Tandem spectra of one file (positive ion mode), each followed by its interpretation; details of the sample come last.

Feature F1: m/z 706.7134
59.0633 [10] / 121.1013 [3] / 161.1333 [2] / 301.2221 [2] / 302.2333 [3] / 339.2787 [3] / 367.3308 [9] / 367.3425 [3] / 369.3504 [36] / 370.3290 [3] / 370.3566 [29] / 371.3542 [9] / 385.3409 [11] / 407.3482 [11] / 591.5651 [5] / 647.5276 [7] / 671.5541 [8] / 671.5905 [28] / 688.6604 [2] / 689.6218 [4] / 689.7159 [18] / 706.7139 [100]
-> By mass alone: 161.1333 C12H17+, 121.1013 C9H13+. No confident formula. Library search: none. RT 9.1 min.

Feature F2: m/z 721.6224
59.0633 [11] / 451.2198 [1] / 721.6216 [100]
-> The ion is C47H81N2O3+. This ion alone may not settle the call. RT 9.6 min.

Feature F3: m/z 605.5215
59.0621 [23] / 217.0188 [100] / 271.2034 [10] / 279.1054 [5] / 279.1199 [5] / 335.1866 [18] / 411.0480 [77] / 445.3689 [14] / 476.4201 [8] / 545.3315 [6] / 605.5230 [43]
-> Best ion formula, uncertain: C37H69N2O4+. This ion alone may not settle the call. RT 8.3 min.

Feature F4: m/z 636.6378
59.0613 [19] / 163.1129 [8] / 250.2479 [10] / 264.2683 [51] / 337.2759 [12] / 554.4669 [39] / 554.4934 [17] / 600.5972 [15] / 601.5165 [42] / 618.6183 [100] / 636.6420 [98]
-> By mass alone: 163.1129 C11H15O+, 59.0613 C2H7N2+. No confident formula. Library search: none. RT 8.2 min.

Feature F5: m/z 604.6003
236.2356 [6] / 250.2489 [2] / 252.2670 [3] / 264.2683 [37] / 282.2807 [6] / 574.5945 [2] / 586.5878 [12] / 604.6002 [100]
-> The ion is C40H78NO2+. Class: Sphingolipids. A better scan would help confirm this. RT 8.5 min.
Assigned peaks: m/z 604.6002 precursor; m/z 574.5945 C39H76NO+ (CH2O lost); m/z 282.2807 C18H36NO+; m/z 264.2683 C18H34N+

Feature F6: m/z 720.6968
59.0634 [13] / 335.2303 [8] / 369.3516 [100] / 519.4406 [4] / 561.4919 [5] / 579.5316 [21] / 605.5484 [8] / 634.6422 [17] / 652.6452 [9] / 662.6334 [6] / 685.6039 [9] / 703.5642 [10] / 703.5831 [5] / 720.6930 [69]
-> Ranked ion formulas (unconfirmed): C50H90NO+ (42% of fragment height). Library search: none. RT 8.9 min.

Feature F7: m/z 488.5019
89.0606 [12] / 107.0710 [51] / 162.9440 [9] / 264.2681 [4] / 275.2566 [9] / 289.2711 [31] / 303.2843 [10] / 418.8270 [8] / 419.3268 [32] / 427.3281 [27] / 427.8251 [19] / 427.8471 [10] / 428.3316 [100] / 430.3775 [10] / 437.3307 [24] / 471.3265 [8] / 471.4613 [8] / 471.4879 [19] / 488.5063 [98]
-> The ion is C30H66NO3+. A better scan would help confirm this. RT 8.2 min.

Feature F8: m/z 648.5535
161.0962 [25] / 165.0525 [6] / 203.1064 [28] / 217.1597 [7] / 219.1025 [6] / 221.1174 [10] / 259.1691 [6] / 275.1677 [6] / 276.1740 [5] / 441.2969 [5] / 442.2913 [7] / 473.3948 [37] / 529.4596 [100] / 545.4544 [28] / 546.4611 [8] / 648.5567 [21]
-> Best ion formula, uncertain: C40H74NO5+. RT 9.0 min.
Assigned peaks: m/z 648.5567 precursor; m/z 545.4544 C35H61O4+; m/z 529.4596 C35H61O3+; m/z 276.1740 C20H22N+; m/z 259.1691 C17H23O2+; m/z 221.1174 C13H17O3+; m/z 219.1025 C13H15O3+; m/z 217.1597 C15H21O+; m/z 203.1064 C13H15O2+; m/z 161.0962 C11H13O+

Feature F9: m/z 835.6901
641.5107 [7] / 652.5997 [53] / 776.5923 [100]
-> Best ion formula, uncertain: C50H92NO8+. The selected precursor is its M+1 isotope peak. RT 7.8 min.

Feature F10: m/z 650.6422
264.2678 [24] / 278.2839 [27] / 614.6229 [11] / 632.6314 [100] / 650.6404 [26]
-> A weak lead: Cer 42:1;O2, C42H83NO3, [M+H]+. RT 8.9 min.
Assigned peaks: m/z 650.6404 precursor; m/z 632.6314 C42H82NO2+ (H2O lost); m/z 614.6229 C42H80NO+ (2 H2O lost); m/z 278.2839 C19H36N+; m/z 264.2678 C18H34N+

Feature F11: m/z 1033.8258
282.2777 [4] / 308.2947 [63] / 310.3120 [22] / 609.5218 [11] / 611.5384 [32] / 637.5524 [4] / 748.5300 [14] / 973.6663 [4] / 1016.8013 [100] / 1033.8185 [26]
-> Best ion formula, uncertain: C61H114N2O8P+. RT 8.8 min.
Assigned peaks: m/z 1016.8013 C61H111NO8P+ (NH3 lost); m/z 748.5300 C43H75NO7P+; m/z 310.3120 C20H40NO+; m/z 308.2947 C20H38NO+; m/z 282.2777 C18H36NO+
Ranked candidates for C61H110NO8P [M+NH4]+: CCC=CCC=CCC=CCC=CCC=CCCCCCCCCCCCCCCCCCCCCCC(=O)OCC(O)COP(=O)(O)OCCNC(=O)CCCCCCCCCC=CCCCCCC, p=0.14; CCCCC=CCCCCCCCCCCCCOCC(COP(=O)(O)OCCNC(=O)CCCCCCCCCC=CCCCCCC)OC(=O)CCCC=CCC=CCC=CCC=CCCCCC, p=0.12; other, p=0.74

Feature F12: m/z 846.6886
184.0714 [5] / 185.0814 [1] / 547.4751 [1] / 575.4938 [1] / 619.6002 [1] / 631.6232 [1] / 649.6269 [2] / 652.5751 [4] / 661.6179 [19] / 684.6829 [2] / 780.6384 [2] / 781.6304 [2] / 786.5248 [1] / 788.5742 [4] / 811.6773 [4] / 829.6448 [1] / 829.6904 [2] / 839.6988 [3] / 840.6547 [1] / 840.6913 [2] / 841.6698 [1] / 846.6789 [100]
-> A weak lead: PC 40:1, C48H94NO8P, [M+H]+. The selected precursor is its M+2 isotope peak. RT 8.4 min.

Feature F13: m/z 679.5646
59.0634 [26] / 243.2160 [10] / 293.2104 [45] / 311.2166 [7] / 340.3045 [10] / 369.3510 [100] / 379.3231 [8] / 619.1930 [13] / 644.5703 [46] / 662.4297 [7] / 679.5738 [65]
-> Best ion formula, uncertain: C45H75O4+. Class: Steroids and steroid derivatives. A better scan would help confirm this. RT 8.8 min.
Assigned peaks: m/z 679.5738 precursor; m/z 379.3231 C24H43O3+; m/z 369.3510 C27H45+; m/z 293.2104 C18H29O3+

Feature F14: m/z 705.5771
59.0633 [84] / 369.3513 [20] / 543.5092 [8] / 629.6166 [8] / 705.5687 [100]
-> Best ion formula, uncertain: C42H82KO5+. This ion alone may not settle the call. RT 8.1 min.

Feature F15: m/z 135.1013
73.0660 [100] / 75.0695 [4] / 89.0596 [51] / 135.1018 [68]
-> Tentatively 2-(2-Ethoxyethoxy)ethanol, CCOCCOCCO (C6H14O3, [M+H]+). Class: Organooxygen compounds. RT 8.6 min.
Assigned peaks: m/z 135.1018 precursor; m/z 89.0596 C4H9O2+ (C2H6O lost); m/z 73.0660 C4H9O+ (C2H6O2 lost)
Ranked candidates for C6H14O3 [M+H]+: 2-(2-Ethoxyethoxy)ethanol, CCOCCOCCO, p=0.56; other, p=0.44

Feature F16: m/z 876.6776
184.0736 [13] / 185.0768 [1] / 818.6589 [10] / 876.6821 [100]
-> Best ion formula, uncertain: C52H95NO7P+. RT 7.8 min.
Assigned peaks: m/z 876.6821 precursor; m/z 818.6589 C50H91O6P+•; m/z 184.0736 C5H15NO4P+

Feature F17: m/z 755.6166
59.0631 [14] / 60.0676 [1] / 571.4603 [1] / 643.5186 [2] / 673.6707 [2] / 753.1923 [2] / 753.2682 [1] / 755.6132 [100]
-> The ion is C46H84NaO6+. This ion alone may not settle the call. RT 9.5 min.

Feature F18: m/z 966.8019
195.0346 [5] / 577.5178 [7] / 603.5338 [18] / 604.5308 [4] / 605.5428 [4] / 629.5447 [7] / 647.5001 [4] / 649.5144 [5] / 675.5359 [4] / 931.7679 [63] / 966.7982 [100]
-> Best ion formula, uncertain: C61H106NO7+. The selected precursor is its M+2 isotope peak. RT 9.5 min.

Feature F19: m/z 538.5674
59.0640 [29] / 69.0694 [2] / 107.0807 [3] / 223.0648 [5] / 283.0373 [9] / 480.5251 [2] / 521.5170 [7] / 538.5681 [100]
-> By mass alone: 107.0807 C3H11N2O2+, 69.0694 C5H9+. No confident formula. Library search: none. RT 7.9 min.

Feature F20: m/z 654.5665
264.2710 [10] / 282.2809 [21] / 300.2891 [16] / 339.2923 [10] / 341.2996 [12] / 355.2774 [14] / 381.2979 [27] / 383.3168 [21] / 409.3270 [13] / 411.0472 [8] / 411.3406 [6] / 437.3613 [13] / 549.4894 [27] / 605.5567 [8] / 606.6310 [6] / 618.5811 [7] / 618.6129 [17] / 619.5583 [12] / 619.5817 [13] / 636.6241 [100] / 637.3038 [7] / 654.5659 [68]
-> The ion is C39H76NO6+. A better scan would help confirm this. RT 8.5 min.

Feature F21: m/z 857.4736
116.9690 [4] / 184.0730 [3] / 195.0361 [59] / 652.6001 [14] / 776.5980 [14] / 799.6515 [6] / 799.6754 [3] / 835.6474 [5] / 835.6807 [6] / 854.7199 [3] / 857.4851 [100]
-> Best ion formula, uncertain: C46H75KO10P+. This ion alone may not settle the call. RT 7.8 min.

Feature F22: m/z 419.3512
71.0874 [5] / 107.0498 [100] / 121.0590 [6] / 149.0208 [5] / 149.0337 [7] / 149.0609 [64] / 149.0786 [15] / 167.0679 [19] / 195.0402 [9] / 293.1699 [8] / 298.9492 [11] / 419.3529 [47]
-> [M+H]+ of C27H46O3; a weak lead is octadecyl 3-(4-hydroxyphenyl)propanoate, CCCCCCCCCCCCCCCCCCOC(=O)CCc1ccc(O)cc1 or something close to it. A better scan would help confirm this. RT 8.3 min.
Assigned peaks: m/z 419.3529 precursor; m/z 149.0609 C9H9O2+; m/z 107.0498 C7H7O+
Ranked candidates for C27H46O3 [M+H]+: octadecyl 3-(4-hydroxyphenyl)propanoate, CCCCCCCCCCCCCCCCCCOC(=O)CCc1ccc(O)cc1, p=0.68; other, p=0.32

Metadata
Method: positive ion mode
Run type: pooled QC
Data set: Metabolomics Workbench ST000667 - GNPS - Diabetic Microvascular Plasma/Tissue Comparison
Tags: Metabolomics Workbench, ST000667, MS analysis
